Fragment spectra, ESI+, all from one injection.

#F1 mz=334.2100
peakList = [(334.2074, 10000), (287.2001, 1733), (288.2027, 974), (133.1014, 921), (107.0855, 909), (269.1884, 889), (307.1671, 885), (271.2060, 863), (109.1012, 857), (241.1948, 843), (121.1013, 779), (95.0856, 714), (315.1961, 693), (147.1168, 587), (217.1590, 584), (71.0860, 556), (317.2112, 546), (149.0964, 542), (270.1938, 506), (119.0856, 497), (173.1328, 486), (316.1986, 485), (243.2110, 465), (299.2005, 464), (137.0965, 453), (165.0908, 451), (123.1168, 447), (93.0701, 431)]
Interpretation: Losses from the precursor: CH2O2 + H2O to 270.1938. Small ions: 149.0964 C10H13O+, 147.1168 C11H15+, 137.0965 C9H13O+, 133.1014 C10H13+, 123.1168 C9H15+, 121.1013 C9H13+, 119.0856 C9H11+, 109.1012 C8H13+, 107.0855 C8H11+, 95.0856 C7H11+, 93.0701 C7H9+, 71.0860 C5H11+. Eluted at 6.2 min.

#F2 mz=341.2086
peakList = [(323.1981, 10000, "C20H28NaO2+"), (341.2088, 7017, "C20H30NaO3+ (precursor)"), (324.2017, 1050), (95.0856, 516, "C7H11+")]
Interpretation: Likely formula C20H30O3 ([M+Na]+, ion C20H30NaO3+). Eluted at 6.2 min.
Chance of each structure for C20H30O3 [M+Na]+: 12-Hydroxyabietic acid, CC(C)C1=CC2=CCC3C(C)(C(=O)O)CCCC3(C)C2CC1O (0.06); (Ent-7alpha)-7-Hydroxy-8(14),15-pimaradien-19-oic acid, C=CC1(C)C=C2C(O)CC3C(C)(C(=O)O)CCCC3(C)C2CC1 (0.06); other (0.88)

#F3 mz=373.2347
peakList = [(373.2355, 10000, "C21H34NaO4+ (precursor)"), (331.1873, 2261, "C18H28NaO4+"), (332.1919, 1594), (81.0700, 1500, "C6H9+"), (355.2240, 1198, "C21H32NaO3+"), (187.1116, 773, "C13H15O+"), (177.0547, 621, "C10H9O3+"), (109.1013, 574, "C8H13+"), (145.1012, 546, "C11H13+"), (93.0700, 501, "C7H9+"), (95.0854, 456, "C7H11+"), (173.1331, 451, "C13H17+"), (147.1170, 435, "C11H15+"), (159.1170, 375, "C12H15+"), (107.0853, 365, "C8H11+"), (253.1949, 365, "C19H25+"), (149.1327, 364, "C11H17+"), (299.2000, 364, "C20H27O2+"), (331.1509, 363), (331.2227, 359), (135.1170, 357, "C10H15+"), (327.2327, 344), (174.1350, 337), (67.0546, 327, "C5H7+"), (137.0593, 316, "C8H9O2+"), (133.1025, 312)]
Interpretation: Ion formula probably C21H34NaO4+. Eluted at 6.2 min.

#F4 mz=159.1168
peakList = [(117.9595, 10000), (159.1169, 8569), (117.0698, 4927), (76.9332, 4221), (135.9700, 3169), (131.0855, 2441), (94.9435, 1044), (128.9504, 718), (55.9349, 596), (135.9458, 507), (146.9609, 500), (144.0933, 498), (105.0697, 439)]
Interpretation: Ion formula probably C12H15+. Another ion of the same compound would help confirm this. Much of the strong signal is not assigned to this ion. Eluted at 6.3 min.

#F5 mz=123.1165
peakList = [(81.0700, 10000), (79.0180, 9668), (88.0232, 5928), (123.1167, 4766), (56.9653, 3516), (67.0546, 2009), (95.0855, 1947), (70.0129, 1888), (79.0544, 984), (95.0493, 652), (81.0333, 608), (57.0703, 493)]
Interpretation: Ion formula probably C9H15+. Eluted at 6.3 min.

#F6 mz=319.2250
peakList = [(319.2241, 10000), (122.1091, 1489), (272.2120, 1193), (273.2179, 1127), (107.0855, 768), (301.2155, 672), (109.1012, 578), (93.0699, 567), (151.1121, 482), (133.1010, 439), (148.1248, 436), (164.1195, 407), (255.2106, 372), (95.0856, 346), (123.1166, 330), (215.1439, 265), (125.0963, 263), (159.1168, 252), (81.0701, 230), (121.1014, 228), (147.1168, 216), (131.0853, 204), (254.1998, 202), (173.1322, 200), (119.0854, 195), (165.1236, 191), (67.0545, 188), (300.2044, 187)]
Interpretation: Losses from the precursor: H2O to 301.2155, CH2O2 + H2O to 255.2106. Small ions: 173.1322 C13H17+, 159.1168 C12H15+, 151.1121 C10H15O+, 147.1168 C11H15+, 133.1010 C10H13+, 131.0853 C10H11+, 125.0963 C8H13O+, 123.1166 C9H15+, 121.1014 C9H13+, 119.0854 C9H11+, 109.1012 C8H13+, 107.0855 C8H11+, 95.0856 C7H11+, 93.0699 C7H9+, 81.0701 C6H9+, 67.0545 C5H7+. Eluted at 6.3 min.

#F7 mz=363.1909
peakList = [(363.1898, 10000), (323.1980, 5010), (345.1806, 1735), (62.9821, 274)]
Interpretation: Ion formula probably C19H27N2O5+. This scan alone may not settle the call. Eluted at 6.3 min.

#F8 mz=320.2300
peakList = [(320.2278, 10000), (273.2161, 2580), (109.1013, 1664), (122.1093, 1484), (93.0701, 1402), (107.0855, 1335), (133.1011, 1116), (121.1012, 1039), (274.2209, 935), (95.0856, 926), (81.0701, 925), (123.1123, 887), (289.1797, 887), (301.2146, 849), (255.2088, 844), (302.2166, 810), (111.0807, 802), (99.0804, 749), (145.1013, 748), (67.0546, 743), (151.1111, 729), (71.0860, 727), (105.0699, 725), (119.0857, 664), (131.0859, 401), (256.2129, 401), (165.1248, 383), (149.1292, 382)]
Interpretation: Likely formula C20H30O3 ([M+H]+, ion C20H31O3+). The selected precursor is its M+1 isotope peak. Eluted at 6.3 min.

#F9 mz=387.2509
peakList = [(387.2548, 10000, "C24H35O4+ (precursor)"), (95.0853, 684, "C7H11+"), (109.1013, 510, "C8H13+"), (125.0957, 422, "C8H13O+"), (133.1013, 413, "C10H13+"), (197.1315, 395, "C15H17+"), (315.2542, 383), (133.0653, 371, "C9H9O+"), (121.1008, 368, "C9H13+"), (372.4269, 339), (57.9454, 316), (97.1011, 313, "C7H13+"), (52.9546, 290)]
Interpretation: Ion formula probably C24H35O4+. This scan alone may not settle the call. Eluted at 6.3 min.

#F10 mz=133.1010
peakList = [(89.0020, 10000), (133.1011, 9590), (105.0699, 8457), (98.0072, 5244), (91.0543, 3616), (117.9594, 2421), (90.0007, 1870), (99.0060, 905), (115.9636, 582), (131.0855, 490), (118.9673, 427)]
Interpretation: Composition C10H13+; not identified further. Eluted at 6.3 min.

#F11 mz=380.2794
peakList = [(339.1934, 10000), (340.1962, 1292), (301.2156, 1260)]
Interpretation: Composition C22H38NO4+; not identified further. This scan alone may not settle the call. Much of the strong signal is not assigned to this ion. Eluted at 6.3 min.

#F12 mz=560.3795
peakList = [(109.1013, 10000, "C8H13+"), (383.2432, 6851, "C21H35O6+"), (67.0546, 4612, "C5H7+"), (173.1173, 4546, "C9H17O3+"), (229.1434, 4458, "C12H21O4+"), (371.2426, 4148, "C20H35O6+"), (353.2324, 3203, "C20H33O5+"), (125.0963, 1985, "C8H13O+"), (97.1013, 1700, "C7H13+"), (155.1070, 1548, "C9H15O2+"), (81.0699, 1350, "C6H9+"), (95.0856, 1227, "C7H11+"), (525.3418, 1199, "C29H49O8+"), (137.0961, 1198, "C9H13O+"), (107.0856, 1191, "C8H11+"), (83.0857, 1098, "C6H11+"), (119.0856, 1046, "C9H11+"), (79.0544, 785, "C6H7+"), (93.0699, 446, "C7H9+"), (91.0543, 424, "C7H7+"), (384.2454, 421), (111.0807, 410, "C7H11O+")]
Interpretation: Ion formula probably C29H54NO9+. Eluted at 6.3 min.

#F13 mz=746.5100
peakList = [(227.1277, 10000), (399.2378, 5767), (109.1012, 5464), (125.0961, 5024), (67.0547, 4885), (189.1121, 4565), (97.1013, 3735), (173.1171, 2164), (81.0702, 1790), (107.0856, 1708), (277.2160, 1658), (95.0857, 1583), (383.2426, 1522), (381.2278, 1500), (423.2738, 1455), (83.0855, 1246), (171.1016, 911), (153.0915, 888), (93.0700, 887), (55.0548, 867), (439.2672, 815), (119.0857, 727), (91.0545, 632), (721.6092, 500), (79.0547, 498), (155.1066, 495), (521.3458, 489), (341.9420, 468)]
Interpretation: Candidate ion formulas, none certain: C43H73NO7P+ 0.74. The first would be C43H72NO7P as [M+H]+. If C43H73NO7P+: fragments: 277.2160 C18H29O2+, 227.1277 C12H19O4+, 189.1121 C9H17O4+, 173.1171 C9H17O3+, 171.1016 C9H15O3+, 155.1066 C9H15O2+, 153.0915 C9H13O2+, 125.0961 C8H13O+, 119.0857 C9H11+, 109.1012 C8H13+, 107.0856 C8H11+, 97.1013 C7H13+, 95.0857 C7H11+, 93.0700 C7H9+, 91.0545 C7H7+, 83.0855 C6H11+, 81.0702 C6H9+, 79.0547 C6H7+, 67.0547 C5H7+, 55.0548 C4H7+. Eluted at 6.4 min.

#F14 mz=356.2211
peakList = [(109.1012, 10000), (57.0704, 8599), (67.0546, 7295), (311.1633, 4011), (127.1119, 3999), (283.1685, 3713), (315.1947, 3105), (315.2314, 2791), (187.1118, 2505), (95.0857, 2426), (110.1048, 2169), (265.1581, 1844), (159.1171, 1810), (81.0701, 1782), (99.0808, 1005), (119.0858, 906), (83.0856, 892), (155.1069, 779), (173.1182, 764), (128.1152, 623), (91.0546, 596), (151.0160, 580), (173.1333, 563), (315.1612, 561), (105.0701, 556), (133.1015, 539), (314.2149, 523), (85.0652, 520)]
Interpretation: Candidate ion formulas, none certain: C22H30NO3+ 0.87. The first would be C22H29NO3 as [M+H]+. If C22H30NO3+: peaks explained: 315.1947 C20H27O3+, 311.1633 C20H23O3+, 283.1685 C19H23O2+, 265.1581 C19H21O+, 187.1118 C13H15O+, 173.1333 C13H17+, 173.1182 C9H17O3+, 159.1171 C12H15+, 155.1069 C9H15O2+, 133.1015 C10H13+, 127.1119 C8H15O+, 119.0858 C9H11+, 109.1012 C8H13+, 105.0701 C8H9+, 99.0808 C6H11O+, 95.0857 C7H11+, 91.0546 C7H7+, 85.0652 C5H9O+, 83.0856 C6H11+, 81.0701 C6H9+, 67.0546 C5H7+, 57.0704 C4H9+. Losses from the precursor: C2H7N to 311.1633, C3H9NO2 to 265.1581. Eluted at 6.4 min.

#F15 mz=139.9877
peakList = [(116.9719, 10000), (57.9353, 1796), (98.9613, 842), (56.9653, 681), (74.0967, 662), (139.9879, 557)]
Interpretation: Likely inorganic or metal-containing ion. This scan alone may not settle the call. Eluted at 6.4 min.

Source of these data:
Instrument: Q Exactive
Preparation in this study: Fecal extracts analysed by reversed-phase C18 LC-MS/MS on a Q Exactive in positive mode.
Run type: medium control
Data set: ONR Primary - Rat - fecal
